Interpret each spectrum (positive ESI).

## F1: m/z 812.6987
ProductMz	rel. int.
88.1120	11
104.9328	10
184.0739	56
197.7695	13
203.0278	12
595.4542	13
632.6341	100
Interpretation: Mass differences fit C6H12O6 to 632.6341. Low-mass fragments fit 88.1120 C5H14N+.

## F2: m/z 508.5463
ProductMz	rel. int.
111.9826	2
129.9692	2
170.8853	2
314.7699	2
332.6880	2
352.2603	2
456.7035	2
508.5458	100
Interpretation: Reads as inorganic or metal-containing ion. Estimated probability 0.65.

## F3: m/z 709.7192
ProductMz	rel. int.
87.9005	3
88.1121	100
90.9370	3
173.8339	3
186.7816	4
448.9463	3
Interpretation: Low-mass fragments fit 88.1121 C5H14N+. Formula candidates: C45H93N2O3+ 0.10.

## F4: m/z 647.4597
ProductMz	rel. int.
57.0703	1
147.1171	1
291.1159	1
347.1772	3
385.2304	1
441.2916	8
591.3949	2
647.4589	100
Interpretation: [M+H]+ of C42H63O3P; best candidate, uncertain: Irgafos 168, CC(C)(C)c1ccc(OP(Oc2ccc(C(C)(C)C)cc2C(C)(C)C)Oc2ccc(C(C)(C)C)cc2C(C)(C)C)c(C(C)(C)C)c1. Likely class: Benzene and substituted derivatives. Estimated probability 0.61.
Candidates for C42H63O3P [M+H]+, with the chance of each: Irgafos 168, CC(C)(C)c1ccc(OP(Oc2ccc(C(C)(C)C)cc2C(C)(C)C)Oc2ccc(C(C)(C)C)cc2C(C)(C)C)c(C(C)(C)C)c1 (0.61); tris(3,5-ditert-butylphenyl) phosphite, CC(C)(C)c1cc(OP(Oc2cc(C(C)(C)C)cc(C(C)(C)C)c2)Oc2cc(C(C)(C)C)cc(C(C)(C)C)c2)cc(C(C)(C)C)c1 (0.07); none of these (0.32)
Assigned peaks: 57.0703 = C4H9+; 147.1171 = C11H15+; 347.1772 = C20H28O3P+; 591.3949 = C38H56O3P+; 647.4589 = C42H64O3P+ (precursor)

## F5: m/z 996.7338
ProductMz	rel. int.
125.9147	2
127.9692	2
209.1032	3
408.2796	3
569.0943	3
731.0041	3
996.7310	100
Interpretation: Composition C54H103NNaO13+; not identified further. Another ion of the same compound would help confirm this.

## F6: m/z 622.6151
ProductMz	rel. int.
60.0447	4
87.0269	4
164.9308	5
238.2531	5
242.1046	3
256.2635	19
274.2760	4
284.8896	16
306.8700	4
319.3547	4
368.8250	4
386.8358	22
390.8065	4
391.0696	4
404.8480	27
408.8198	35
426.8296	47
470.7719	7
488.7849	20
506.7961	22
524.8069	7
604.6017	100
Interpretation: Tentatively the lipid Cer 40:1;O2 (C40H79NO3, [M+H]+). Much of the strong signal is not assigned to this ion.

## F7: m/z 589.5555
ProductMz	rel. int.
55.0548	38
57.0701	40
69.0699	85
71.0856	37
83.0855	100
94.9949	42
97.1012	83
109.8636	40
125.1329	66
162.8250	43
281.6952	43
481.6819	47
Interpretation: Ion formula probably C39H73O3+. Estimated probability 0.75.
Assigned peaks: 55.0548 = C4H7+; 57.0701 = C4H9+; 69.0699 = C5H9+; 71.0856 = C5H11+; 83.0855 = C6H11+; 97.1012 = C7H13+; 125.1329 = C9H17+

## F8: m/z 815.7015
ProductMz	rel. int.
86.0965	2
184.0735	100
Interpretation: Likely formula C47H95N2O6P ([M+H]+, ion C47H96N2O6P+). Estimated probability 0.90.
Assigned peaks: 184.0735 = C5H15NO4P+

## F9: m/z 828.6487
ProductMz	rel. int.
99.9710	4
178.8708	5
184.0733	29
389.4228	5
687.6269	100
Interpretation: Ion formula probably C47H91NO8P+. Likely class: Glycerophospholipids. Estimated probability 0.88.
Assigned peaks: 184.0733 = C5H15NO4P+; 687.6269 = C45H83O4+

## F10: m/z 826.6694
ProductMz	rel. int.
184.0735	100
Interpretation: Probably PC O-40:3, C48H92NO7P, as [M+H]+. Estimated probability 0.81.
Assigned peaks: 184.0735 = C5H15NO4P+

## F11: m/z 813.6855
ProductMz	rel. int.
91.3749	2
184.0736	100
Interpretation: [M+H]+ of SM 42:2;O2, C47H93N2O6P. Estimated probability 0.95.
Assigned peaks: 184.0736 = C5H15NO4P+

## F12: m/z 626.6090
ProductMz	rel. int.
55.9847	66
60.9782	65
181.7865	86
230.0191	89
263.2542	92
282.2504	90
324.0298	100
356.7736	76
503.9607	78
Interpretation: Ion formula probably C39H80NO4+. Much of the strong signal is not assigned to this ion.

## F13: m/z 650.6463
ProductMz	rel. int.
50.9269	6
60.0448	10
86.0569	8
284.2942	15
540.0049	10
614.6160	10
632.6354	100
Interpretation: Tentatively the lipid Cer 42:1;O2 (C42H83NO3, [M+H]+). Estimated probability 0.63.
Assigned peaks: 60.0448 = C2H6NO+; 284.2942 = C18H38NO+; 632.6354 = C42H82NO2+

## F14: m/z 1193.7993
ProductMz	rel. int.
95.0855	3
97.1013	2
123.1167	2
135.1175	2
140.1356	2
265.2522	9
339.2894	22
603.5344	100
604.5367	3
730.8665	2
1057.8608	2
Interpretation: Ion formula probably C63H119O16P2+. A better scan would help confirm this. Much of the strong signal is not assigned to this ion.

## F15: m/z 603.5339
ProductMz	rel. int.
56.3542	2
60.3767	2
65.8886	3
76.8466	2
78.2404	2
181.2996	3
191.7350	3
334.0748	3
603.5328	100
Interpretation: Ion formula probably C37H72NaO4+. Another ion of the same compound would help confirm this.

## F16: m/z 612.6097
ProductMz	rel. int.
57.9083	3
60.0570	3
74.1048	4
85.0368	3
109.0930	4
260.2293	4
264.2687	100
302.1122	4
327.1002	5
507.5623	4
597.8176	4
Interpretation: Ion formula probably C42H78NO+. Another ion of the same compound would help confirm this. Estimated probability 0.70.
Assigned peaks: 264.2687 = C18H34N+

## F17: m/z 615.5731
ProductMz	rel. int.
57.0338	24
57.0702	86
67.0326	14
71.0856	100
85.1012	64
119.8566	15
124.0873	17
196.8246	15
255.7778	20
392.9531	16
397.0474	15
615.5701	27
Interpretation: Low-mass fragments fit 124.0873 C6H10N3+, 85.1012 C6H13+, 71.0856 C5H11+, 57.0702 C4H9+, 57.0338 C3H5O+. Formula candidates: C41H75O3+ 0.43.

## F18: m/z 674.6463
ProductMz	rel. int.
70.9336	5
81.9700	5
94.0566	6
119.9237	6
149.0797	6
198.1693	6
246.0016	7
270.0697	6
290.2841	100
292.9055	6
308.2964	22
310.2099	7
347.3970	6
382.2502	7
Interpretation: Probably Cer 44:3;O2, C44H83NO3, as [M+H]+. Estimated probability 0.71.
Assigned peaks: 290.2841 = C20H36N+

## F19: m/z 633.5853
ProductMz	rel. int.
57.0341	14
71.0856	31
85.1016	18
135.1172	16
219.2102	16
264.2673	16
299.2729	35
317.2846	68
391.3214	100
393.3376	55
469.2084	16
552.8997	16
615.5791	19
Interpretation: Low-mass fragments fit 135.1172 C10H15+, 85.1016 C6H13+, 71.0856 C5H11+, 57.0341 C3H5O+.

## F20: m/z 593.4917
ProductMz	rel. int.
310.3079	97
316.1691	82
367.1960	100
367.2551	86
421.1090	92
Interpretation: Composition C35H70KO4+; not identified further. Another ion of the same compound would help confirm this. Much of the strong signal is not assigned to this ion.

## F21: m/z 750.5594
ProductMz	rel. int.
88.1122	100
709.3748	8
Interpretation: Low-mass fragments fit 88.1122 C5H14N+. Formula candidates: C47H77NO4P+ 0.08.

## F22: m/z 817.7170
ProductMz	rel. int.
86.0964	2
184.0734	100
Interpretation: Likely formula C47H97N2O6P ([M+H]+, ion C47H98N2O6P+). Likely class: Sphingolipids. Estimated probability 0.89.
Assigned peaks: 184.0734 = C5H15NO4P+

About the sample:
Organism: Homo sapiens
Acquired on: Thermo Q Exactive Orbitrap
Preparation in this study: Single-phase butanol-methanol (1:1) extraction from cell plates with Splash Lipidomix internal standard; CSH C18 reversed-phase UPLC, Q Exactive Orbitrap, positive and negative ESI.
Sample: method: positive polarity, reversed-phase C18; extract: butanol-methanol (1:1); strain: LNCaP AI; material: LNCaP AI cells; chromatography: Reversed phase; Acquity CSH C18 (100 x 2.1mm, 1.7um)
Title: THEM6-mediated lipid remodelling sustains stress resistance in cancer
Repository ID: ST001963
